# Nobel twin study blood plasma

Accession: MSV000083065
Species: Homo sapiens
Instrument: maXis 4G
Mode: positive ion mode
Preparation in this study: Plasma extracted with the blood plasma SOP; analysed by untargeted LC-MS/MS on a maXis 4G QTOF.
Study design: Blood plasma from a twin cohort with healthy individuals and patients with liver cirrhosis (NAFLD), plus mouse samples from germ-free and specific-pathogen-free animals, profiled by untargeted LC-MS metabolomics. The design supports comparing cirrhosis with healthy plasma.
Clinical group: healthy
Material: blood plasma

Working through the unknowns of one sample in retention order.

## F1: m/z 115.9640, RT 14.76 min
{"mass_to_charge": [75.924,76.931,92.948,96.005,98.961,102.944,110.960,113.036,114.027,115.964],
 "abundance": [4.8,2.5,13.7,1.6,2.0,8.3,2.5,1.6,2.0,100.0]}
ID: Likely inorganic or metal-containing ion.

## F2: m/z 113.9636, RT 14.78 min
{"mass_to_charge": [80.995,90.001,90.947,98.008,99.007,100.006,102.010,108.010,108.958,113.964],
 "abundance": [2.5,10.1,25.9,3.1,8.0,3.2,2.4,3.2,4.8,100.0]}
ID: Likely iron adduct ion: FeC2H4NO+. A better scan would help confirm this.

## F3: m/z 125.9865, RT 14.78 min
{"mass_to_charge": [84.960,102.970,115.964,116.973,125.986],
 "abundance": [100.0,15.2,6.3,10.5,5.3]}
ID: Likely inorganic or metal-containing ion.

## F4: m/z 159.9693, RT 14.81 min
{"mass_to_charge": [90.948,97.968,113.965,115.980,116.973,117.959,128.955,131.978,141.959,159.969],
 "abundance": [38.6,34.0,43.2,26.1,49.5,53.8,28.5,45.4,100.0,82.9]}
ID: Likely inorganic or metal-containing ion.

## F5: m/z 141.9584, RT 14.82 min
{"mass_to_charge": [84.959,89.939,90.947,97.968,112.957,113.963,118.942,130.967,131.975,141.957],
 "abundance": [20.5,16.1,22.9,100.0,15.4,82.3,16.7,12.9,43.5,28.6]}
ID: Likely inorganic or metal-containing ion.

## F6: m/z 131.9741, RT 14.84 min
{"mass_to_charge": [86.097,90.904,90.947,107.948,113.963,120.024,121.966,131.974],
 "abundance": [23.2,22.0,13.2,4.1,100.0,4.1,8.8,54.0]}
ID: Likely inorganic or metal-containing ion.

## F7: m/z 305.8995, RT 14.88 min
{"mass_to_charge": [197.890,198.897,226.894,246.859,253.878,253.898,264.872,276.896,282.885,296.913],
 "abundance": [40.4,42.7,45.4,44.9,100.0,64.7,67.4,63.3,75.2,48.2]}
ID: Likely inorganic or metal-containing ion.

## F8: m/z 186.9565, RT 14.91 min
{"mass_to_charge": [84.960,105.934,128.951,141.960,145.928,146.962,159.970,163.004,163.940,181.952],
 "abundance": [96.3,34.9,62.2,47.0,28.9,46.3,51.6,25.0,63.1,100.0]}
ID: Likely inorganic or metal-containing ion.
